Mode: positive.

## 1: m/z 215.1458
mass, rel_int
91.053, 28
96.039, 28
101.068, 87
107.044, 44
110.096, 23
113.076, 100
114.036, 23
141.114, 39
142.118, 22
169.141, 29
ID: No confident match or formula. Elutes at 286 s.

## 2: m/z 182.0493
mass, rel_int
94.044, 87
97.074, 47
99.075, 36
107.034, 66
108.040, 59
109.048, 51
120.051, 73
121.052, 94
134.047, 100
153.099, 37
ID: C6H8N5S+; most likely C6H7N5S as [M+H]+. No structure assigned. Some main peaks are unassigned, so the spectrum may be mixed. Elutes at 267 s.

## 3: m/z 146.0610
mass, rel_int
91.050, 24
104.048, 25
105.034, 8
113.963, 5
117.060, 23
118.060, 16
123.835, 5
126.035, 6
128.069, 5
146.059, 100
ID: The ion is C9H8NO+. This scan alone may not settle the call. Elutes at 306 s.

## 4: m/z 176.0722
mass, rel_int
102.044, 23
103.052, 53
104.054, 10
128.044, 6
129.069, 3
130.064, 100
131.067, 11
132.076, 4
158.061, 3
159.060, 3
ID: C10H10NO2+; most likely C10H9NO2 as [M+H]+. No structure assigned. This scan alone may not settle the call. Elutes at 300 s.
Annotated peaks: 103.052 C8H7+ (C2H3NO2 lost); 130.064 C9H8N+ (CH2O2 lost)

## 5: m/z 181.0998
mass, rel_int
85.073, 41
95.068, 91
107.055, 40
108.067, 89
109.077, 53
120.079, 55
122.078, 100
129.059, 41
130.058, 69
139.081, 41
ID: Low-mass fragments fit 109.077 C6H9N2+. Elutes at 304 s.

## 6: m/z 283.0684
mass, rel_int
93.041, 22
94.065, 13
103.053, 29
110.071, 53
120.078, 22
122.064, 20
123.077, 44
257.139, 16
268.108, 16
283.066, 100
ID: Tentative composition C11H15N4OS2+. This scan alone may not settle the call. Elutes at 276 s.

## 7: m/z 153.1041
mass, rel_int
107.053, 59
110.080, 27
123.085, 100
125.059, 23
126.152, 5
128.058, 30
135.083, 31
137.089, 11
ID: Tentative composition C8H13N2O+. This scan alone may not settle the call. Some main peaks are unassigned, so the spectrum may be mixed. Elutes at 314 s.

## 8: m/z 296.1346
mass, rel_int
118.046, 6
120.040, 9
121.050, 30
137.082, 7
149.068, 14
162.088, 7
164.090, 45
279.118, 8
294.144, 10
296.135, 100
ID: Likely N6,N6-Dimethyladenosine, CN(C)c1ncnc2c1ncn2C1OC(CO)C(O)C1O or a close isomer (C12H17N5O4, [M+H]+). Elutes at 280 s.
Chance of each structure for C12H17N5O4 [M+H]+: 25% N6,N6-Dimethyladenosine, CN(C)c1ncnc2c1ncn2C1OC(CO)C(O)C1O; 11% CN(C)c1ncnc2ncn(C3OC(CO)C(O)C3O)c12; 4% CN(C)c1nc2cncnc2n1C1OC(CO)C(O)C1O; 4% 2-[6-(dimethylamino)purin-9-yl]oxane-3,4,5-triol, CN(C)c1ncnc2c1ncn2C1OCC(O)C(O)C1O; 56% not listed
Annotated peaks: 162.088 C5H12N3O3+ (C7H6N2O lost); 296.135 C12H18N5O4+ (precursor)

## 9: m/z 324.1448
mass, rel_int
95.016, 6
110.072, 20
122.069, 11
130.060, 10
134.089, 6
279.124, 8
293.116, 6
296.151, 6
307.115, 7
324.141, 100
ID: Neutral losses: NH3 to 307.115, CO to 296.151, CH3NO to 279.124. Elutes at 262 s.

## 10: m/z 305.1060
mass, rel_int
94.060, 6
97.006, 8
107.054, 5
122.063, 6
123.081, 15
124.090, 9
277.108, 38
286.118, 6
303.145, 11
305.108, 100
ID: Tentative formulas, best first: C14H17N4O2S+ (score 0.11, explains 58%). Neutral losses: CO to 277.108. Elutes at 309 s.

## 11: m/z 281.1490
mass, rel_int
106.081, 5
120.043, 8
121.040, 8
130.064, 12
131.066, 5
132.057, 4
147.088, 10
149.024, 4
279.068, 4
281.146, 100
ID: Tentative formulas, best first: C14H21N2O4+ (score 0.25, explains 63%). Elutes at 295 s.

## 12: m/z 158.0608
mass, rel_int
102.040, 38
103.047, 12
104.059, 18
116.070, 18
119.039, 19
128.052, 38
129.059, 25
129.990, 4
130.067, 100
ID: Tentative composition C10H8NO+. This ion alone may not settle the call. Elutes at 307 s.

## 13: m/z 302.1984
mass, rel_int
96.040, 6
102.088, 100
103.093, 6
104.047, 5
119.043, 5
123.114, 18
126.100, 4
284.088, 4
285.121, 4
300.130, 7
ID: Tentative composition C15H28NO5+. This scan alone may not settle the call. Elutes at 259 s.

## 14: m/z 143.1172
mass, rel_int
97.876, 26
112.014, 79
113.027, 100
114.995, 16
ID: Tentative composition C7H15N2O+. Some main peaks are unassigned, so the spectrum may be mixed. Elutes at 289 s.

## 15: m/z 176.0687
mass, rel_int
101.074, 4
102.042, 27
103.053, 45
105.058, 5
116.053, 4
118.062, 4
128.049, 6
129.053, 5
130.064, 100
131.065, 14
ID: C10H10NO2+; most likely C10H9NO2 as [M+H]+. No structure assigned. This scan alone may not settle the call. Elutes at 253 s.
Annotated peaks: 103.053 C8H7+ (C2H3NO2 lost); 128.049 C9H6N+ (CH4O2 lost); 130.064 C9H8N+ (CH2O2 lost)

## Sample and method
Organism or sample type: Bacteria (unidentified marine isolate)
Mass spectrometer: micrOTOF-Q II
Study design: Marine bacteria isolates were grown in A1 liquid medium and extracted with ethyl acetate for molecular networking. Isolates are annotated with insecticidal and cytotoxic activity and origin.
Run details: extract: ethyl acetate; method: C18 reverse phase, ESI positive, micrOTOF-Q II; material: bacterial culture extract; medium: A1 liquid medium; insecticidal activity class: C
Study: Dataset Creation from GNPS Molcular Networking
MassIVE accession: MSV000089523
